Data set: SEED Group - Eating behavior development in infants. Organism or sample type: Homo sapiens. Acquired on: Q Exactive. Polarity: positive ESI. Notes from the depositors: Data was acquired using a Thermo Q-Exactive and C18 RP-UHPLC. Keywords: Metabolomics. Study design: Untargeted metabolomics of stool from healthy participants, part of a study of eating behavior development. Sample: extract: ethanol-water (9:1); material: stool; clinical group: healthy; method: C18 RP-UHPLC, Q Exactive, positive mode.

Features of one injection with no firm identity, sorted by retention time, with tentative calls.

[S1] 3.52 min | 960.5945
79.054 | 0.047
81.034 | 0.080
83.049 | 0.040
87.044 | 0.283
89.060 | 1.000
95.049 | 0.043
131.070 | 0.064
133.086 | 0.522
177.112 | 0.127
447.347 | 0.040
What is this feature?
Likely OCCOCCOCCOCCOCCOCCOCCOCCOCCOCCOCCOCCOCCOCCOCCOCCOCCOCCOCCOCCOCCO (C42H86O22, [M+NH4]+). This scan alone may not settle the call. (p = 0.71).
Peak assignments: 79.054 C6H7+; 81.034 C5H5O+; 83.049 C5H7O+; 87.044 C4H7O2+; 89.060 C4H9O2+ from *CCOCCO; 95.049 C6H7O+; 131.070 C6H11O3+; 177.112 C8H17O4+ from *CCOCCOCCOCCO; 447.347 C28H47O4+
Chance of each structure for C42H86O22 [M+NH4]+: OCCOCCOCCOCCOCCOCCOCCOCCOCCOCCOCCOCCOCCOCCOCCOCCOCCOCCOCCOCCOCCO, p=71%; none of these, p=29%

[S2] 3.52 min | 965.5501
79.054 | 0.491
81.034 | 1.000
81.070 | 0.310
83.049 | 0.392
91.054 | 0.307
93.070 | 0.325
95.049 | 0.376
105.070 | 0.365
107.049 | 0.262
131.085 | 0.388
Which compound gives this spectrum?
Ion C44H85O22+, likely [2M+H]+ of C22H42O11; structure open. This ion alone may not settle the call. (p = 0.78).
Peak assignments: 79.054 C6H7+; 81.034 C5H5O+; 81.070 C6H9+; 83.049 C5H7O+; 91.054 C7H7+; 93.070 C7H9+; 95.049 C6H7O+; 105.070 C8H9+; 107.049 C7H7O+; 131.085 C10H11+

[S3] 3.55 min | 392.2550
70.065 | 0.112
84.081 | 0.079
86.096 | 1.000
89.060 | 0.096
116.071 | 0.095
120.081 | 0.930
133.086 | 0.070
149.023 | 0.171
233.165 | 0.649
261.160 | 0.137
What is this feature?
[M+H]+ of C21H33N3O4; a weak lead is Leu-Phe-Ile, CCC(C)C(NC(=O)C(Cc1ccccc1)NC(=O)C(N)CC(C)C)C(=O)O or something close to it. (p = 0.53).
Peak assignments: 70.065 C4H8N+; 84.081 C5H10N+; 86.096 C5H12N+; 116.071 C5H10NO2+; 120.081 C8H10N+; 149.023 C8H5O3+; 233.165 C14H21N2O+; 261.160 C15H21N2O2+
Chance of each structure for C21H33N3O4 [M+H]+: Ile-Phe-Ile, CCC(C)C(N)C(=O)NC(Cc1ccccc1)C(=O)NC(C(=O)O)C(C)CC, p=9%; Leu-Phe-Ile, CCC(C)C(NC(=O)C(Cc1ccccc1)NC(=O)C(N)CC(C)C)C(=O)O, p=7%; Leu-Phe-Leu, CC(C)CC(N)C(=O)NC(Cc1ccccc1)C(=O)NC(CC(C)C)C(=O)O, p=5%; Ile-Phe-Leu, CCC(C)C(N)C(=O)NC(Cc1ccccc1)C(=O)NC(CC(C)C)C(=O)O, p=3%; none of these, p=76%

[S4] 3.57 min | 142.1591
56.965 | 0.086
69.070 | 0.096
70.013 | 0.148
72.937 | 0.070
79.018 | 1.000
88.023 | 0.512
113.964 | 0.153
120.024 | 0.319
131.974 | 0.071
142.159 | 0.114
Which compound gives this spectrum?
The ion is C9H20N+. Some main peaks are unassigned, so the spectrum may be mixed.

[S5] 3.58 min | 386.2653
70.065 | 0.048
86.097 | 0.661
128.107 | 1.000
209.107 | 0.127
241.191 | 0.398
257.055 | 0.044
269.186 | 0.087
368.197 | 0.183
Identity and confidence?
Ion C19H36N3O5+, likely [M+H]+ of C19H35N3O5; structure open. (p = 0.73).
Peak assignments: 70.065 C4H8N+; 86.097 C5H12N+; 128.107 C7H14NO+; 209.107 C14H13N2+; 241.191 C13H25N2O2+; 269.186 C14H25N2O3+

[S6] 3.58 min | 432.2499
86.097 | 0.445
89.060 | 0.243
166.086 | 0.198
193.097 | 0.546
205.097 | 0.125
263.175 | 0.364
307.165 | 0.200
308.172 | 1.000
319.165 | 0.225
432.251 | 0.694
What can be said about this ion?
Low-mass fragments fit 89.060 C4H9O2+, 86.097 C5H12N+. Candidate ion formulas, none certain: C23H34N3O5+ (score 0.33, explains 97%).

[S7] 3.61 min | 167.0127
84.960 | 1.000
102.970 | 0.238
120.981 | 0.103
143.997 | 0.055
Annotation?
Reads as inorganic or metal-containing ion. (p = 0.80)

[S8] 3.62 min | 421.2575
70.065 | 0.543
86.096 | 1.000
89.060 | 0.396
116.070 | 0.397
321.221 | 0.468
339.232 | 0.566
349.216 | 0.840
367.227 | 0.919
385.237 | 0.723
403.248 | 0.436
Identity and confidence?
Neutral losses: H2O to 403.248, 2 H2O to 385.237, 3 H2O to 367.227. Low-mass fragments fit 116.070 C5H10NO2+, 89.060 C4H9O2+, 86.096 C5H12N+, 70.065 C4H8N+.
